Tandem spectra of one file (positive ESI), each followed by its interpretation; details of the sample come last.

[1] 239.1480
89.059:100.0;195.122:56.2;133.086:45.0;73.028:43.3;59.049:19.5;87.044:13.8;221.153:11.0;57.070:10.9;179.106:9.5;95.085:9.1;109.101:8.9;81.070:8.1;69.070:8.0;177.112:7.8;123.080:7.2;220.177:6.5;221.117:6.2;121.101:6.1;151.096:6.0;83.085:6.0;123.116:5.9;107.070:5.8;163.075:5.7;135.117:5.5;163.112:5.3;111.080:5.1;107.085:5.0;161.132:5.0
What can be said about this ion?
[M+H]+ of C10H22O6; a weak lead is pentaethylene glycol, OCCOCCOCCOCCOCCO or something close to it. Class: Organooxygen compounds. (p = 0.56). Retention time: 32.6 min.
Ranked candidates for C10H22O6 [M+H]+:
  pentaethylene glycol, OCCOCCOCCOCCOCCO 0.42
  not listed 0.58
Peak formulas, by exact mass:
  195.122: C8H19O5+ (loss of C2H4O)
  177.112: C8H17O4+ (loss of C2H6O2)
  151.096: C6H15O4+ (loss of C4H8O2)
  133.086: C6H13O3+
  123.116: C9H15+
  123.080: C8H11O+
  121.101: C9H13+
  111.080: C7H11O+
  109.101: C8H13+
  107.085: C8H11+
  107.070: C4H11O3+
  95.085: C7H11+
  89.059: C4H9O2+
  87.044: C4H7O2+
  83.085: C6H11+
  81.070: C6H9+
  73.028: C3H5O2+
  69.070: C5H9+
  59.049: C3H7O+
  57.070: C4H9+

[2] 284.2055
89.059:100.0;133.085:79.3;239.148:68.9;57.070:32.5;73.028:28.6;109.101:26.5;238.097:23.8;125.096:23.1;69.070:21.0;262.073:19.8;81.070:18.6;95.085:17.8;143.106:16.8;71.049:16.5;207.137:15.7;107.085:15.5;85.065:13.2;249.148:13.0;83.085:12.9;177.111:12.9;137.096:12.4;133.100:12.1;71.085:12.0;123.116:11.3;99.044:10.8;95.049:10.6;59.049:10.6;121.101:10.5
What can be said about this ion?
Best ion formula, uncertain: C12H30NO6+. The call may need more than this one scan. (p = 0.70). Retention time: 32.6 min.
Ranked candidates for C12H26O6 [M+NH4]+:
  3,6,9,12,15-Pentaoxaheptadecan-1-ol, CCOCCOCCOCCOCCOCCO 0.34
  not listed 0.66
Peak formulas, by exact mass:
  239.148: C10H23O6+ (loss of C2H7N)
  143.106: C8H15O2+
  137.096: C9H13O+
  133.100: C10H13+
  133.085: C6H13O3+
  125.096: C8H13O+
  123.116: C9H15+
  121.101: C9H13+
  109.101: C8H13+
  107.085: C8H11+
  99.044: C5H7O2+
  95.085: C7H11+
  95.049: C6H7O+
  89.059: C4H9O2+
  85.065: C5H9O+
  83.085: C6H11+
  81.070: C6H9+
  73.028: C3H5O2+
  71.085: C5H11+
  71.049: C4H7O+
  69.070: C5H9+
  59.049: C3H7O+
  57.070: C4H9+

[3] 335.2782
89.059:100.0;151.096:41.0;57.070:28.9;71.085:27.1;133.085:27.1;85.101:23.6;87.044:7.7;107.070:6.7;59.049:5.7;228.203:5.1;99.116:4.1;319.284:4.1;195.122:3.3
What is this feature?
[M+H]+ of C18H38O5; a weak lead is 2-[2-[2-(2-decoxyethoxy)ethoxy]ethoxy]ethanol, CCCCCCCCCCOCCOCCOCCOCCO or something close to it. (p = 0.68). Retention time: 32.6 min.
Ranked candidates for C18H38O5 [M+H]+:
  2-[2-[2-(2-decoxyethoxy)ethoxy]ethoxy]ethanol, CCCCCCCCCCOCCOCCOCCOCCO 0.68
  not listed 0.32
Peak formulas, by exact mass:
  151.096: C6H15O4+
  107.070: C4H11O3+
  99.116: C7H15+
  87.044: C4H7O2+
  85.101: C6H13+
  71.085: C5H11+
  59.049: C3H7O+
  57.070: C4H9+

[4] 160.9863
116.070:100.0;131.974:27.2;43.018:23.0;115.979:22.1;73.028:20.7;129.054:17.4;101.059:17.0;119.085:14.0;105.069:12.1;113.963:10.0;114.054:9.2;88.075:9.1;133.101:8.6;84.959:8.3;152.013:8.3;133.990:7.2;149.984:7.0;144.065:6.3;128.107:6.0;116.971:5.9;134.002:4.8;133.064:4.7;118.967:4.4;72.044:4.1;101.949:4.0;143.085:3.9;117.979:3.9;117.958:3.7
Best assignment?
Not annotated. Retention time: 32.6 min.

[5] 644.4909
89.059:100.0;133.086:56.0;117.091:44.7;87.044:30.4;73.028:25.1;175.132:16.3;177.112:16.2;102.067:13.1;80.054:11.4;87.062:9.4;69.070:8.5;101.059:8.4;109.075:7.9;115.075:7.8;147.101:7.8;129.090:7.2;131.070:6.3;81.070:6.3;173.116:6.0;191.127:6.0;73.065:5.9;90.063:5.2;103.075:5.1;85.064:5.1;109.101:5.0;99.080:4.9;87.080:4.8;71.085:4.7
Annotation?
Best ion formula, uncertain: C32H70NO11+. A better scan would help confirm this. (p = 0.70). Retention time: 32.7 min.
Ranked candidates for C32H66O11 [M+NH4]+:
  CCCCCCCCCCCCOCCOCCOCCOCCOCCOCCOCCOCCOCCOCCO 0.28
  not listed 0.72
Peak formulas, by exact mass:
  191.127: C9H19O4+
  177.112: C8H17O4+
  175.132: C9H19O3+
  173.116: C9H17O3+
  147.101: C7H15O3+
  133.086: C6H13O3+
  131.070: C6H11O3+
  129.090: C7H13O2+
  117.091: C6H13O2+
  115.075: C6H11O2+
  109.101: C8H13+
  103.075: C5H11O2+
  101.059: C5H9O2+
  99.080: C6H11O+
  89.059: C4H9O2+
  87.080: C5H11O+
  87.044: C4H7O2+
  85.064: C5H9O+
  81.070: C6H9+
  73.065: C4H9O+
  73.028: C3H5O2+
  71.085: C5H11+
  69.070: C5H9+

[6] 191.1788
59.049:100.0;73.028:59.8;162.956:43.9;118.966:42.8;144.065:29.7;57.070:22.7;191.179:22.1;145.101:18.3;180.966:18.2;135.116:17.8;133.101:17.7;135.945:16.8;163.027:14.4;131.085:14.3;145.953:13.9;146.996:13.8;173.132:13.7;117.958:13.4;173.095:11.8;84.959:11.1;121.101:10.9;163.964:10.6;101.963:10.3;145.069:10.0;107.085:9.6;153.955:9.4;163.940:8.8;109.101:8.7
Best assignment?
Best ion formula, uncertain: C14H23+. The call may need more than this one scan. Much of the strong signal is not assigned to this ion. Retention time: 32.7 min.

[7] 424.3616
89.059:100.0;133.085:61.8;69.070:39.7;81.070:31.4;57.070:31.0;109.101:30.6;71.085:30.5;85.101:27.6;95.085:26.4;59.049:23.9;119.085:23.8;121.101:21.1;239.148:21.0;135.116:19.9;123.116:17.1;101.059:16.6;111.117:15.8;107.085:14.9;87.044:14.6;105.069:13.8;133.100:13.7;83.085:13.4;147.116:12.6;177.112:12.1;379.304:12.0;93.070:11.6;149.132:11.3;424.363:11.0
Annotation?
Likely Laureth-5, CCCCCCCCCCCCOCCOCCOCCOCCOCCO or a close isomer (C22H46O6, [M+NH4]+). (p = 0.76). Retention time: 32.7 min.
Ranked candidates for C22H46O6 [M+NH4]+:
  Laureth-5, CCCCCCCCCCCCOCCOCCOCCOCCOCCO 0.26
  CCCCCCC(C)CCCCOCCOCCOCCOCCOCCO 0.03
  CCCCCCCCC(C)CCOCCOCCOCCOCCOCCO 0.03
  not listed 0.68
Peak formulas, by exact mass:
  424.363: precursor
  379.304: C20H43O6+ (loss of C2H7N)
  239.148: C10H23O6+
  149.132: C11H17+
  147.116: C11H15+
  135.116: C10H15+
  133.100: C10H13+
  123.116: C9H15+
  121.101: C9H13+
  119.085: C9H11+
  111.117: C8H15+
  109.101: C8H13+
  107.085: C8H11+
  105.069: C8H9+
  101.059: C5H9O2+
  95.085: C7H11+
  93.070: C7H9+
  87.044: C4H7O2+
  85.101: C6H13+
  83.085: C6H11+
  81.070: C6H9+
  71.085: C5H11+
  69.070: C5H9+
  59.049: C3H7O+
  57.070: C4H9+

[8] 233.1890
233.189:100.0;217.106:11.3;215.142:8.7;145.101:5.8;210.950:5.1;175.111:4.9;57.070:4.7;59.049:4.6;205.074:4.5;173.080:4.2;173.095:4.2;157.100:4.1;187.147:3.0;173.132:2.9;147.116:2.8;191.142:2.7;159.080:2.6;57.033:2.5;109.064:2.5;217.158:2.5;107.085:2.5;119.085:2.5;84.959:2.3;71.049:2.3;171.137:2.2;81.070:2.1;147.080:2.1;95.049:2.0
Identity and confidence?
Best ion formula, uncertain: C16H25O+. The call may need more than this one scan. (p = 0.84). Retention time: 32.7 min.
Peak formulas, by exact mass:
  233.189: precursor
  217.158: C15H21O+ (loss of CH4)
  191.142: C13H19O+ (loss of C3H6)
  187.147: C14H19+ (loss of C2H6O)
  175.111: C12H15O+ (loss of C4H10)
  173.132: C13H17+ (loss of C3H8O)
  147.116: C11H15+ (loss of C5H10O)
  147.080: C10H11O+ (loss of C6H14)
  145.101: C11H13+ (loss of C5H12O)
  119.085: C9H11+
  109.064: C7H9O+
  107.085: C8H11+
  95.049: C6H7O+
  81.070: C6H9+
  71.049: C4H7O+
  59.049: C3H7O+
  57.070: C4H9+
  57.033: C3H5O+

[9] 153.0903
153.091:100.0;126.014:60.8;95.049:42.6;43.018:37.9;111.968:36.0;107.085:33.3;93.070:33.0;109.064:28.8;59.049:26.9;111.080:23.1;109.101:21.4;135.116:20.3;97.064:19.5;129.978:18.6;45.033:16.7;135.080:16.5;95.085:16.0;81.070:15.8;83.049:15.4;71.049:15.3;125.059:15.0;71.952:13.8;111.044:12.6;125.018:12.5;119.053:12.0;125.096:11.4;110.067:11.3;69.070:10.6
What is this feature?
Likely formula C9H12O2 ([M+H]+, ion C9H13O2+). (p = 0.94). Retention time: 32.7 min.
Peak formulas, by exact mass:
  153.091: precursor
  135.080: C9H11O+ (loss of H2O)
  125.096: C8H13O+ (loss of CO)
  125.059: C7H9O2+ (loss of C2H4)
  111.080: C7H11O+ (loss of C2H2O)
  111.044: C6H7O2+ (loss of C3H6)
  109.101: C8H13+ (loss of CO2)
  109.064: C7H9O+ (loss of C2H4O)
  107.085: C8H11+ (loss of CH2O2)
  97.064: C6H9O+ (loss of C3H4O)
  95.085: C7H11+ (loss of C2H2O2)
  95.049: C6H7O+ (loss of C3H6O)
  93.070: C7H9+ (loss of C2H4O2)
  83.049: C5H7O+ (loss of C4H6O)
  81.070: C6H9+ (loss of C3H4O2)
  71.049: C4H7O+ (loss of C5H6O)
  69.070: C5H9+ (loss of C4H4O2)
  59.049: C3H7O+ (loss of C6H6O)
  45.033: C2H5O+
  43.018: C2H3O+

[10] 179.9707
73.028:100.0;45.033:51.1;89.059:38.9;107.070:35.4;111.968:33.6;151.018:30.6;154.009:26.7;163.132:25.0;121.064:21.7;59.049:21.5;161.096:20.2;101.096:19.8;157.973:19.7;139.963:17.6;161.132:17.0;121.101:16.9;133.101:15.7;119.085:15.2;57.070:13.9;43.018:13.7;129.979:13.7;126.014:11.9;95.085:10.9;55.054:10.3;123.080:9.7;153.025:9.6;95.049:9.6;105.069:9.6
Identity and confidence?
Low-mass fragments fit 43.018 C2H3O+. Retention time: 32.7 min.

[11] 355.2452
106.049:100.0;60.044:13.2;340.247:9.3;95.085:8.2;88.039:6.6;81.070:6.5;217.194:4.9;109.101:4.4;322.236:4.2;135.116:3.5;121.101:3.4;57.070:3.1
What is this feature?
Low-mass fragments fit 106.049 C3H8NO3+, 95.085 C7H11+, 88.039 C3H6NO2+, 81.070 C6H9+, 60.044 C2H6NO+. Retention time: 32.7 min.

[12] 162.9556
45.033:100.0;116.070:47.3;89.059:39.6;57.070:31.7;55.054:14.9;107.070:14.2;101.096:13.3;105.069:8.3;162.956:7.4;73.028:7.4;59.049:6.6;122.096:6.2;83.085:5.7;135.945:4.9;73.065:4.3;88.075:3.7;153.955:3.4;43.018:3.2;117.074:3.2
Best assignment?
No confident match or formula. Retention time: 32.7 min.

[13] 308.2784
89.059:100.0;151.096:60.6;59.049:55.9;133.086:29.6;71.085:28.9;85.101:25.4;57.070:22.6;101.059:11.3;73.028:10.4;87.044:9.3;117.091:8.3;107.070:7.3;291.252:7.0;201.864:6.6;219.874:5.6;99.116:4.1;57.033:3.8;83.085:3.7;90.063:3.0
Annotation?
[M+NH4]+ of C16H34O4; a weak lead is 2-[2-(2-decoxyethoxy)ethoxy]ethanol, CCCCCCCCCCOCCOCCOCCO or something close to it. Class: Organooxygen compounds. (p = 0.51). Retention time: 32.8 min.
Ranked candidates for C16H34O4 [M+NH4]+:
  2-[2-(2-decoxyethoxy)ethoxy]ethanol, CCCCCCCCCCOCCOCCOCCO 0.14
  not listed 0.86
Peak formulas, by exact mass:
  291.252: C16H35O4+ (loss of NH3)
  151.096: C6H15O4+
  117.091: C6H13O2+
  107.070: C4H11O3+
  101.059: C5H9O2+
  99.116: C7H15+
  87.044: C4H7O2+
  85.101: C6H13+
  73.028: C3H5O2+
  71.085: C5H11+
  59.049: C3H7O+
  57.070: C4H9+

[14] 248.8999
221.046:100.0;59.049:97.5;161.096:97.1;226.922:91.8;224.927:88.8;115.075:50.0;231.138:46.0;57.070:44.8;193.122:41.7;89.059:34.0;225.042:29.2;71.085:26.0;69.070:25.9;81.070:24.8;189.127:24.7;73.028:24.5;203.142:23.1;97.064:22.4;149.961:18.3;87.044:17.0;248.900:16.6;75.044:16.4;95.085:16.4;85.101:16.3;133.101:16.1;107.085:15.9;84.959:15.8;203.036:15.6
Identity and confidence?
Unassigned. Retention time: 32.8 min.

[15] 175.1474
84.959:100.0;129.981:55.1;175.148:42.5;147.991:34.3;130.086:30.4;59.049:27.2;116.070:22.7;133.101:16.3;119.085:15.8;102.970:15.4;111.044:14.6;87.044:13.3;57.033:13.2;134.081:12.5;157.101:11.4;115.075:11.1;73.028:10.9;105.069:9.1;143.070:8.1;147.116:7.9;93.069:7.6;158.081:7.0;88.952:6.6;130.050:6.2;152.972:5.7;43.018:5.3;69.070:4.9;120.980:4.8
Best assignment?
Best ion formula, uncertain: C13H19+. Possibly formed in the source. Much of the strong signal is not assigned to this ion. Retention time: 32.8 min.

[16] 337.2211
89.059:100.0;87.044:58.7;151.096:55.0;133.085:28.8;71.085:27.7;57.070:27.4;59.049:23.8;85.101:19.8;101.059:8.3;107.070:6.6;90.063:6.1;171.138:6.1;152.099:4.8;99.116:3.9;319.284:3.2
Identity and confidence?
Likely formula C16H32O7 ([M+H]+, ion C16H33O7+). (p = 0.88). Retention time: 32.8 min.
Peak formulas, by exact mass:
  171.138: C10H19O2+
  151.096: C6H15O4+
  133.085: C6H13O3+
  107.070: C4H11O3+
  101.059: C5H9O2+
  89.059: C4H9O2+
  87.044: C4H7O2+
  85.101: C6H13+
  71.085: C5H11+
  59.049: C3H7O+
  57.070: C4H9+

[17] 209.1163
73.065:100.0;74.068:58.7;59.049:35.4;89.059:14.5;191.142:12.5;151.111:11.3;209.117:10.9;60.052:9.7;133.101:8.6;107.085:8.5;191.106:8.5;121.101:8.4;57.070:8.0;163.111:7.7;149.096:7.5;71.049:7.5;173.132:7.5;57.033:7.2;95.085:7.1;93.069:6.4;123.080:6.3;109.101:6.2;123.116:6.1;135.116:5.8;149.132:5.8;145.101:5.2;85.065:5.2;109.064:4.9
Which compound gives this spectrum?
Likely formula C12H16O3 ([M+H]+, ion C12H17O3+). (p = 0.86). Retention time: 32.8 min.
Peak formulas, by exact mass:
  209.117: precursor
  191.106: C12H15O2+ (loss of H2O)
  163.111: C11H15O+ (loss of CH2O2)
  151.111: C10H15O+ (loss of C2H2O2)
  149.096: C10H13O+ (loss of C2H4O2)
  145.101: C11H13+ (loss of CH2O2 + H2O)
  135.116: C10H15+ (loss of C2H2O3)
  133.101: C10H13+ (loss of C2H4O3)
  123.116: C9H15+ (loss of C3H2O3)
  123.080: C8H11O+ (loss of C4H6O2)
  121.101: C9H13+ (loss of C3H4O3)
  109.101: C8H13+
  109.064: C7H9O+
  107.085: C8H11+
  95.085: C7H11+
  93.069: C7H9+
  85.065: C5H9O+
  73.065: C4H9O+
  71.049: C4H7O+
  59.049: C3H7O+
  57.070: C4H9+
  57.033: C3H5O+

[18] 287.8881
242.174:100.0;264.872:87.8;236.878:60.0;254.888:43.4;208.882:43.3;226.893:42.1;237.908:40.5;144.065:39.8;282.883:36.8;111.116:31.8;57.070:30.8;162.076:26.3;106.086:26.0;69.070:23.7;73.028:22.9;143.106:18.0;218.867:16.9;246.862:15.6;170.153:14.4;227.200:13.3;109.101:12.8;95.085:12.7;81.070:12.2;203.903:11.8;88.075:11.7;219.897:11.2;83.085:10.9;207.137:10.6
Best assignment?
Low-mass fragments fit 83.085 C6H11+, 81.070 C6H9+, 73.028 C3H5O2+, 69.070 C5H9+, 57.070 C4H9+. Retention time: 32.8 min.

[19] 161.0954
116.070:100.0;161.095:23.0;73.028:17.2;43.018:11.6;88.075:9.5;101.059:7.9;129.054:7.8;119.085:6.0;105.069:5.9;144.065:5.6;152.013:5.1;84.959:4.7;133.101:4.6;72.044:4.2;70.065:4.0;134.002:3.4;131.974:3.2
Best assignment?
Composition C11H13O+; not identified further. This ion alone may not settle the call. Much of the strong signal is not assigned to this ion. Retention time: 32.9 min.

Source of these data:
Organism or sample type: Archangium primigenium
MS platform: Orbitrap Fusion
This injection: method: Orbitrap Fusion
Title: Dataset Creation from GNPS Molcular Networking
